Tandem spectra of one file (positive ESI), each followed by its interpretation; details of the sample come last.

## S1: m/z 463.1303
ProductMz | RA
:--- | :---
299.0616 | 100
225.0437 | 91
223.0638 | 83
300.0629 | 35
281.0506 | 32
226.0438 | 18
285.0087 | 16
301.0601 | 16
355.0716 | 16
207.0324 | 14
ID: No annotation. RT = 8.3 min

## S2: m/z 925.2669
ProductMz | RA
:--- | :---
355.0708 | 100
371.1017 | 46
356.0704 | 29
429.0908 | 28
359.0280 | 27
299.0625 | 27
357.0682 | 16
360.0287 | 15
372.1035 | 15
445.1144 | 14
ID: Likely siloxane background ion. RT = 11.4 min

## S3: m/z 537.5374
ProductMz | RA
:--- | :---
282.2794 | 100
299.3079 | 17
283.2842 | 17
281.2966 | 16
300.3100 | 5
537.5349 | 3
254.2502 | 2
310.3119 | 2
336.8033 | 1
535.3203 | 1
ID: Tentatively N-[2-(hexadecanoylamino)ethyl]hexadecanamide, CCCCCCCCCCCCCCCC(=O)NCCNC(=O)CCCCCCCCCCCCCCC or a related isomer (C34H68N2O2, [M+H]+). Class: Fatty Acyls. RT = 11.9 min.
Candidates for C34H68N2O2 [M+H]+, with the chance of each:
68% N-[2-(hexadecanoylamino)ethyl]hexadecanamide, CCCCCCCCCCCCCCCC(=O)NCCNC(=O)CCCCCCCCCCCCCCC
32% not listed
Peak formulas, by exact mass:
537.5349 C34H69N2O2+ (precursor)
282.2794 C18H36NO+
281.2966 C18H37N2+

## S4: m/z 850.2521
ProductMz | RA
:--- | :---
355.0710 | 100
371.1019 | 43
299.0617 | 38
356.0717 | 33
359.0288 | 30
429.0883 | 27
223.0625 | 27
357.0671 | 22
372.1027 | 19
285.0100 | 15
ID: Likely siloxane background ion. RT = 11.0 min

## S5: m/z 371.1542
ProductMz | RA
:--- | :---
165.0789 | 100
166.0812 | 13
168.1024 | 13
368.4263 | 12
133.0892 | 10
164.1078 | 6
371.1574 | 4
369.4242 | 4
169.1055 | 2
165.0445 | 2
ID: Tentative formulas, best first: C19H23N4O2S+, score 0.33. RT = 11.6 min

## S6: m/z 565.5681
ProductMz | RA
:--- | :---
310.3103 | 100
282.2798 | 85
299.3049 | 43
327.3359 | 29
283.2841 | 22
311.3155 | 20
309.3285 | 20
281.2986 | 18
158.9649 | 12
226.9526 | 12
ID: Likely N-[2-(hexadecanoylamino)ethyl]octadecanamide, CCCCCCCCCCCCCCCCCC(=O)NCCNC(=O)CCCCCCCCCCCCCCC or a close isomer (C36H72N2O2, [M+H]+). RT = 13.1 min.
Candidates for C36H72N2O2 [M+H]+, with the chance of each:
72% N-[2-(hexadecanoylamino)ethyl]octadecanamide, CCCCCCCCCCCCCCCCCC(=O)NCCNC(=O)CCCCCCCCCCCCCCC
28% not listed
Peak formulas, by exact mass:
327.3359 C20H43N2O+
310.3103 C20H40NO+
309.3285 C20H41N2+
299.3049 C18H39N2O+
282.2798 C18H36NO+

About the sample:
Instrument: maXis
Study design: Untargeted metabolomics survey of fermented liquids, beverages and infant formulas from the Global FoodOmics project, extracted with ethanol. The runs cover many different food types with no treatment design; blanks and standard mixes are included.
Run type: blank
Method: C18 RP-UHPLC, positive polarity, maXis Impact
Project: GFOP - Food - Plate18 fermentedLQ
